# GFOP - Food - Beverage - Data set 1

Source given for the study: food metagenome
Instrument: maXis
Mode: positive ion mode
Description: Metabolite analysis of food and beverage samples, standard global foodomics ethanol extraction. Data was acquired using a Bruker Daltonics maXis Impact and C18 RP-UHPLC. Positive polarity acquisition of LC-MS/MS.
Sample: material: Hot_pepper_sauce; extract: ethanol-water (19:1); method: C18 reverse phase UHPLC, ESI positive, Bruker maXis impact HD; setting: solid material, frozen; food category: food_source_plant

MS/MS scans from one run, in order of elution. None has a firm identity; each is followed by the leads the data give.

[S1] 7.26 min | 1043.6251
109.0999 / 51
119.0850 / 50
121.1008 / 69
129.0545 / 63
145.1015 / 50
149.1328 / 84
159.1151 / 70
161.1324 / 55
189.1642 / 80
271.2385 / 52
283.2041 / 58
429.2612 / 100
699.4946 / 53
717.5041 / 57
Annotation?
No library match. No confident formula. Fragments with one fitting formula: 161.1324 C12H17+, 149.1328 C11H17+, 145.1015 C11H13+, 129.0545 C6H9O3+, 121.1008 C9H13+, 119.0850 C9H11+.

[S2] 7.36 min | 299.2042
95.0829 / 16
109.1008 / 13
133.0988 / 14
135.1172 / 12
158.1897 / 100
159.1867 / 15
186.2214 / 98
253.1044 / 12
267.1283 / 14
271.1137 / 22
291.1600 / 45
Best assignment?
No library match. No confident formula. Fragments with one fitting formula: 135.1172 C10H15+, 109.1008 C8H13+.

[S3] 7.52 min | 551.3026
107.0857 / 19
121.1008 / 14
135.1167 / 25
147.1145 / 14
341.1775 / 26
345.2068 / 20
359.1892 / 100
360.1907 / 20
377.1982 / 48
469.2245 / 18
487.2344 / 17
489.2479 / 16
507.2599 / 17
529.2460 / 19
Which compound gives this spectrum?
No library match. No confident formula. Fragments with one fitting formula: 135.1167 C10H15+, 121.1008 C9H13+, 107.0857 C8H11+.

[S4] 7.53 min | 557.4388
95.0837 / 10
109.1004 / 19 C8H13+
121.1007 / 10 C9H13+
133.1019 / 11
135.1178 / 17
149.1296 / 10
215.1809 / 13
233.1882 / 23 C16H25O+
235.2050 / 11 C16H27O+
251.1998 / 100 C16H27O2+
252.2041 / 22
253.2137 / 11
269.2088 / 24 C16H29O3+
503.4095 / 18 C32H55O4+
What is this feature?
Ion formula probably C32H61O7+.

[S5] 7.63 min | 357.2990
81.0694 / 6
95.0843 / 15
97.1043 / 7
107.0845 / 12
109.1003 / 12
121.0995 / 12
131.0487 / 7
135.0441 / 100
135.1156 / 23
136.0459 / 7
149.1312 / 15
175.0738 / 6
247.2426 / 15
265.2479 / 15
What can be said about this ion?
The ion is C21H41O4+.

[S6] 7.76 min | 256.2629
88.0757 / 5 C4H10NO+
102.0908 / 4 C5H12NO+
116.1073 / 2
172.1696 / 73 C10H22NO+
173.1727 / 7
256.2632 / 100 C16H34NO+ (precursor)
Best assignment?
[M+H]+ of C16H33NO; best candidate, uncertain: N-hexyldecanamide, CCCCCCCCCC(=O)NCCCCCC. Class: Fatty Acyls.
Possible structures for C16H33NO [M+H]+ (probability): N-hexyldecanamide, CCCCCCCCCC(=O)NCCCCCC (70%) | something else (30%)

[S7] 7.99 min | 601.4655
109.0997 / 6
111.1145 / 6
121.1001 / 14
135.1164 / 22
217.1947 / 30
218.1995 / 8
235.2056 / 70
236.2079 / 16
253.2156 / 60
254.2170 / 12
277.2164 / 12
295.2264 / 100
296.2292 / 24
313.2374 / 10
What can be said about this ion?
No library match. No confident formula. Fragments with one fitting formula: 135.1164 C10H15+, 121.1001 C9H13+.

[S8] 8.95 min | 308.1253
81.0321 / 35
95.0854 / 19 C7H11+
97.0982 / 19
98.0606 / 27 C5H8NO+
109.0994 / 19
137.0585 / 100 C8H9O2+
140.1087 / 18
154.1212 / 33 C9H16NO+
252.2319 / 43
270.2779 / 19
Which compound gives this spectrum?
[M+Na]+ of C17H19NO3, probably Piperine, O=C(C=CC=Cc1ccc2c(c1)OCO2)N1CCCCC1. Class: Benzodioxoles. This ion alone may not settle the call.

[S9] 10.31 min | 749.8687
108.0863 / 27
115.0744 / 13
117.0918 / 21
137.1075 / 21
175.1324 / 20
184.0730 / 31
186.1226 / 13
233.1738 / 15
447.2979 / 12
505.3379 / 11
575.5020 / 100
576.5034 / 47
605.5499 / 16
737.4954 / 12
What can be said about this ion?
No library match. No confident formula. Fragments with one fitting formula: 137.1075 C8H13N2+.

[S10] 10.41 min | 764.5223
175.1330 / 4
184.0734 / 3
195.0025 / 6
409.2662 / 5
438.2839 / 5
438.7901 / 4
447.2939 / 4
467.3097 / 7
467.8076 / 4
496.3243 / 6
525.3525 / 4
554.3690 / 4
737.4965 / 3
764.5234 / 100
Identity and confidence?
Ion formula probably C43H75NO8P+. A better scan would help confirm this.

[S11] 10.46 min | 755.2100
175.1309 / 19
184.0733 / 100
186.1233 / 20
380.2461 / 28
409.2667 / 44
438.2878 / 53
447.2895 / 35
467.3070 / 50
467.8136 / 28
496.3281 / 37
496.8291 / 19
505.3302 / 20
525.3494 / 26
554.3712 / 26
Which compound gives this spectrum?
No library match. No confident formula.

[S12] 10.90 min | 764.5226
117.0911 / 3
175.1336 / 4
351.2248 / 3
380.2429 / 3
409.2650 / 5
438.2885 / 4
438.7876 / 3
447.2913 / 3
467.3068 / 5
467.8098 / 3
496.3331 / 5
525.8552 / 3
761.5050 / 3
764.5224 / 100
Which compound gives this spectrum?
The ion is C43H75NO8P+. A better scan would help confirm this.

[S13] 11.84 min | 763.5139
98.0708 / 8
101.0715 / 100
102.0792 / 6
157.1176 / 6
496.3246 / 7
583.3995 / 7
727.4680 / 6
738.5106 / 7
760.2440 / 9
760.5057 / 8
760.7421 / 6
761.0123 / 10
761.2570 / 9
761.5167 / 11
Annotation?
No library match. No confident formula. Fragments with one fitting formula: 101.0715 C4H9N2O+, 98.0708 C4H8N3+.

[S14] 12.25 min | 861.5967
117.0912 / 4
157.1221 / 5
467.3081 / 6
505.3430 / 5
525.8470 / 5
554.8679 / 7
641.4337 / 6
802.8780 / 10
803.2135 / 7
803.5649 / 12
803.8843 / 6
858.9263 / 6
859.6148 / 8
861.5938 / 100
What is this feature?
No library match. No confident formula. Fragments with one fitting formula: 157.1221 C9H17O2+, 117.0912 C6H13O2+.

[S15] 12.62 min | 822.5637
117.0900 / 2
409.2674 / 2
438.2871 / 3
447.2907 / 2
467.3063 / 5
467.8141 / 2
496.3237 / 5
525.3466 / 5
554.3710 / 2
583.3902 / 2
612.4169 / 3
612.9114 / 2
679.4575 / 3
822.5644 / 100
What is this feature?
Ion formula probably C46H81NO9P+. A better scan would help confirm this.
